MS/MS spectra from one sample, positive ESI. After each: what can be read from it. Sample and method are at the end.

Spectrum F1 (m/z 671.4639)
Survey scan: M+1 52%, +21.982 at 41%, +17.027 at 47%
57.071 74 C4H9+
67.055 42 C5H7+
69.071 33 C5H9+
71.086 69 C5H11+
81.070 84 C6H9+
83.086 43 C6H11+
85.102 49 C6H13+
89.060 78
93.070 36 C7H9+
95.086 99 C7H11+
97.101 32 C7H13+
107.086 40 C8H11+
109.101 69 C8H13+
119.086 35 C9H11+
121.101 50 C9H13+
123.117 31 C9H15+
133.086 29
133.101 31 C10H13+
135.117 60 C10H15+
149.132 34 C11H17+
155.010 43 C3H8O5P+
159.117 25 C12H15+
161.132 22 C12H17+
184.074 28 C9H12O4+•
239.237 23 C16H31O+
261.221 100
313.273 51
573.487 59 C37H65O4+ loss of H3PO4
Interpretation: Ion formula C37H68O8P+; adduct and structure open. Estimated probability 0.99. tR 13.3 min. CE 30.

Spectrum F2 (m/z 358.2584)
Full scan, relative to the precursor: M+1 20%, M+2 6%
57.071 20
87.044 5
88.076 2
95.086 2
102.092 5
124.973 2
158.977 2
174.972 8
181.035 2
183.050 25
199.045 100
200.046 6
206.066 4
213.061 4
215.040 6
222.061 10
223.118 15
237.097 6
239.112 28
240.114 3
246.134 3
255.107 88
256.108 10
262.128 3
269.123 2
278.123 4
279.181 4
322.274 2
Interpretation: Fragments with one fitting formula: 102.092 C5H12NO+, 87.044 C4H7O2+. tR 13.3 min. CE 30.

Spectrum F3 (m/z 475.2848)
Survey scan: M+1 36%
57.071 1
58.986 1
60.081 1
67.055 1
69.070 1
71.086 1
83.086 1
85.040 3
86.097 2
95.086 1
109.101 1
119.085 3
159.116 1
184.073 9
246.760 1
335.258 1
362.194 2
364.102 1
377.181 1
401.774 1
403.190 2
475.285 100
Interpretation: Fragments with one fitting formula: 119.085 C9H11+, 109.101 C8H13+, 95.086 C7H11+, 86.097 C5H12N+, 85.040 C3H5N2O+, 83.086 C6H11+, 71.086 C5H11+, 69.070 C5H9+. tR 13.3 min. CE 30.

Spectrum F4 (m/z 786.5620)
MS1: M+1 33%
57.071 2
71.086 4
81.070 3
83.086 2
85.101 2
86.097 5 C5H12N+
95.086 3
97.101 1
99.081 1
104.107 1
107.086 2
109.101 2
125.000 2
149.132 1
177.163 3
179.142 1
184.073 100 C5H15NO4P+
185.077 6
313.273 2
333.278 22
334.281 3
349.273 1
371.293 2
389.304 15
390.309 2
407.313 2
645.544 5
646.545 1
Interpretation: Likely the lipid PE 38:3;O (C43H80NO9P, [M+H]+). Estimated probability 0.80. tR 13.3 min. CE 30.

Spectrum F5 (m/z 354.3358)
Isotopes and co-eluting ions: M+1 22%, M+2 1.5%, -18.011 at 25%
67.055 1 C5H7+
69.070 1 C5H9+
70.066 1 C4H8N+
81.070 1 C6H9+
88.076 3 C4H10NO+
95.086 1 C7H11+
102.091 1 C5H12NO+
106.086 3 C4H12NO2+
276.874 1
308.900 3
326.910 1
336.325 4
354.336 100 C22H44NO2+ precursor
Interpretation: Ion formula C22H44NO2+; adduct and structure open. Estimated probability 0.99. tR 13.3 min. CE 30.

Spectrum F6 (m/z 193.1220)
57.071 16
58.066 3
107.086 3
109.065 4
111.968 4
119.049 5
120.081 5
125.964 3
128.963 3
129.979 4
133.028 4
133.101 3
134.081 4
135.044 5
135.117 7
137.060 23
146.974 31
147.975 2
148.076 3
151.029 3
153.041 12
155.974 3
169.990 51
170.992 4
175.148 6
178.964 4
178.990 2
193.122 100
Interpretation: Ion C12H17O2+, likely [M+H]+ of C12H16O2; structure open. The spectrum may be mixed. tR 13.3 min. CE 30.

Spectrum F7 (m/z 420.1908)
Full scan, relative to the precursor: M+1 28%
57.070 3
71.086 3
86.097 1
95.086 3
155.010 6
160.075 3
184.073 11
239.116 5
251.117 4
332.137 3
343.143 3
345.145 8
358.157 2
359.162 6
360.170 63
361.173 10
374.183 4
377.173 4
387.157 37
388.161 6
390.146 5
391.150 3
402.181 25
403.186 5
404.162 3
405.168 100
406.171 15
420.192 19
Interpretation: Ion C24H26N3O4+, likely [M+H]+ of C24H25N3O4; structure open. tR 13.3 min. CE 30.

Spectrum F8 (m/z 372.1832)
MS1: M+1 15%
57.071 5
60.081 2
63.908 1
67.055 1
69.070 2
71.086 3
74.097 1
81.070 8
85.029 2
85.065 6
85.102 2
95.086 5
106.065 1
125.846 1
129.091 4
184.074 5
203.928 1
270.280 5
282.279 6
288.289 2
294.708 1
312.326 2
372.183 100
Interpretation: Fragments with one fitting formula: 129.091 C7H13O2+, 95.086 C7H11+, 85.102 C6H13+, 85.065 C5H9O+, 85.029 C4H5O2+, 81.070 C6H9+, 74.097 C4H12N+, 71.086 C5H11+, 69.070 C5H9+. Possible markers: 85.029 (the acylcarnitine marker). tR 13.3 min. CE 30.

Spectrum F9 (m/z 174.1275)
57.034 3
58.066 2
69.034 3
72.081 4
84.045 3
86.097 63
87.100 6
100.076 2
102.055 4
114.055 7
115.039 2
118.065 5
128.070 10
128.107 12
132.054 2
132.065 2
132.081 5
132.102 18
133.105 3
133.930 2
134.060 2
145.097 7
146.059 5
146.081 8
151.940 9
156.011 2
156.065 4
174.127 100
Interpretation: Ion formula probably C12H16N+. tR 13.3 min. CE 30.

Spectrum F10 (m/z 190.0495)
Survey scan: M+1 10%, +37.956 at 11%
121.028 2
149.023 100 C8H5O3+ loss of C2H3N
150.027 5
167.034 2
190.049 1 C10H8NO3+ precursor
Interpretation: Ion formula probably C10H8NO3+. Estimated probability 0.57. tR 13.3 min. CE 30.

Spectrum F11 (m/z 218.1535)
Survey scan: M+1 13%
69.070 1 C5H9+
118.065 1
120.081 2 C8H10N+ loss of C6H10O
130.065 3 C9H8N+ loss of C5H12O
132.081 5 C9H10N+ loss of C5H10O
134.060 1 C8H8NO+ loss of C6H12
135.926 2
143.073 1
144.081 11 C10H10N+ loss of C4H10O
146.096 1 C10H12N+ loss of C4H8O
153.937 6
157.088 2
158.096 24 C11H12N+ loss of C3H8O
159.100 1
160.076 2 C10H10NO+ loss of C4H10
160.111 1
162.091 5 C10H12NO+ loss of C4H8
171.947 1
173.120 5 C12H15N+•
174.127 2 C12H16N+ loss of C2H4O
176.107 6 C11H14NO+ loss of C3H6
176.953 1
188.143 4 C13H18N+ loss of CH2O
200.143 18 C14H18N+ loss of H2O
201.147 1
218.154 100 C14H20NO+ precursor
Interpretation: Ion C14H20NO+, likely [M+H]+ of C14H19NO; structure open. Estimated probability 0.87. tR 13.3 min. CE 30.

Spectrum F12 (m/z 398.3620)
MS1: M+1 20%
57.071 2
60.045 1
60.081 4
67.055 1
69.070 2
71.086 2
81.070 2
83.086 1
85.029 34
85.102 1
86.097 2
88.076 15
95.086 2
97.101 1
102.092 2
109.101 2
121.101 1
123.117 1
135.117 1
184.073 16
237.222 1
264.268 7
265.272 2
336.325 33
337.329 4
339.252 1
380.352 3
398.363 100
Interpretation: Fragments with one fitting formula: 102.092 C5H12NO+, 95.086 C7H11+, 88.076 C4H10NO+, 86.097 C5H12N+, 85.029 C4H5O2+, 81.070 C6H9+, 71.086 C5H11+. Possible markers: 85.029 (the acylcarnitine marker). tR 13.3 min. CE 30.

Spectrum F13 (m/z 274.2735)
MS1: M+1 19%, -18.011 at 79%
57.071 1 C4H9+
62.061 1
69.070 1 C5H9+
81.070 1 C6H9+
88.076 3
95.086 1 C7H11+
102.092 1
105.070 1
106.086 3
113.060 3
126.128 1
133.101 1
147.117 1
155.975 1
170.190 1 C11H24N+
256.263 4
257.157 1
274.274 100 C16H36NO2+ precursor
Interpretation: Ion formula C16H36NO2+; adduct and structure open. Class: Fatty Acyls. Estimated probability 1.00. tR 13.3 min. CE 30.

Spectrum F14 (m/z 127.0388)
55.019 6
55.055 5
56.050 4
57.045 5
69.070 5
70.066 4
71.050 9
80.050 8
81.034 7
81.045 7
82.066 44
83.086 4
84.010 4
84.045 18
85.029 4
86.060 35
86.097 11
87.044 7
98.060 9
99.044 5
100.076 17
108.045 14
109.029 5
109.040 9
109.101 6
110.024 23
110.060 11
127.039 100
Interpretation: Fragments with one fitting formula: 109.029 C6H5O2+, 99.044 C5H7O2+, 87.044 C4H7O2+, 85.029 C4H5O2+, 81.045 C4H5N2+, 81.034 C5H5O+, 71.050 C4H7O+. The spectrum may be mixed. tR 13.3 min. CE 30.

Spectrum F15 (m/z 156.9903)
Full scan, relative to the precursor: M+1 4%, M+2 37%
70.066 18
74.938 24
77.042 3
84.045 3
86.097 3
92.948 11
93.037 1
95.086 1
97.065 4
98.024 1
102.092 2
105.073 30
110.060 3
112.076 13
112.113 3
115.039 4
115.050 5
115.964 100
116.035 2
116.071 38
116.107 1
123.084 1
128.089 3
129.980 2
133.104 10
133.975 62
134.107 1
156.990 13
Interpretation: Reads as inorganic or metal-containing ion. A better scan would help confirm this. Estimated probability 0.78. tR 13.3 min. CE 30.

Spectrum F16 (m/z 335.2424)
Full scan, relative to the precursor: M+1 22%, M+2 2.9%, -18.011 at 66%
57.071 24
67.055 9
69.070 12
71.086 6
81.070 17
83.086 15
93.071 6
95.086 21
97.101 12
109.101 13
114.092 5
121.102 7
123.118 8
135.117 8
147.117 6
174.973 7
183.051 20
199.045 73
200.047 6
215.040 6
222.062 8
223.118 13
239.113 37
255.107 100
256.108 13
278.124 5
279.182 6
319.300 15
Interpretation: Fragments with one fitting formula: 147.117 C11H15+, 135.117 C10H15+, 121.102 C9H13+, 109.101 C8H13+, 97.101 C7H13+, 95.086 C7H11+, 83.086 C6H11+, 81.070 C6H9+, 69.070 C5H9+, 67.055 C5H7+. tR 13.3 min. CE 30.

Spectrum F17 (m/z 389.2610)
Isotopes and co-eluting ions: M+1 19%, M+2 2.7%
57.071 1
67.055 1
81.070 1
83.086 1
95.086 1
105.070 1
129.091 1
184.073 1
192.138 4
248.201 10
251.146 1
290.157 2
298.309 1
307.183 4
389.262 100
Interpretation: Fragments with one fitting formula: 129.091 C7H13O2+, 105.070 C8H9+, 95.086 C7H11+, 83.086 C6H11+, 81.070 C6H9+, 67.055 C5H7+. tR 13.3 min. CE 30.

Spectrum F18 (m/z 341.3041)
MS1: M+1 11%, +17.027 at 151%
57.034 18 C3H5O+
57.071 92 C4H9+
67.055 16 C5H7+
69.070 26 C5H9+
71.086 79 C5H11+
81.070 25 C6H9+
83.086 29 C6H11+
85.102 53 C6H13+
86.060 18
95.086 57 C7H11+
97.101 20 C7H13+
109.101 35 C8H13+
111.117 12 C8H15+
121.101 6 C9H13+
123.117 16 C9H15+
184.073 23
197.107 17
228.125 64
229.133 12
241.134 27
242.135 12
262.253 6
283.262 7
296.225 38
300.290 15
301.141 33
309.232 7
341.305 100 C21H41O3+ precursor
Interpretation: Likely the lipid MG 18:0 (C21H42O4, [M+H-H2O]+). Estimated probability 0.76. tR 13.4 min. CE 30.

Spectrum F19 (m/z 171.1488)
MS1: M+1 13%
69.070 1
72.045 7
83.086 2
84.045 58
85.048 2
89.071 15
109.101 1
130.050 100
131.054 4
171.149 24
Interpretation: Ion formula probably C9H19N2O+. Much of the strong signal is not assigned to this ion. tR 13.4 min. CE 30.

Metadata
Sample origin: Mus musculus
Mass spectrometer: Thermo Q Exactive Orbitrap
Method: positive mode
Material: kidney
Treatment: unilateral ischemia-reperfusion (UIR)
Strain: C57BL/6
Time: day 21 after surgery
Sample: surgery: UIR
Project: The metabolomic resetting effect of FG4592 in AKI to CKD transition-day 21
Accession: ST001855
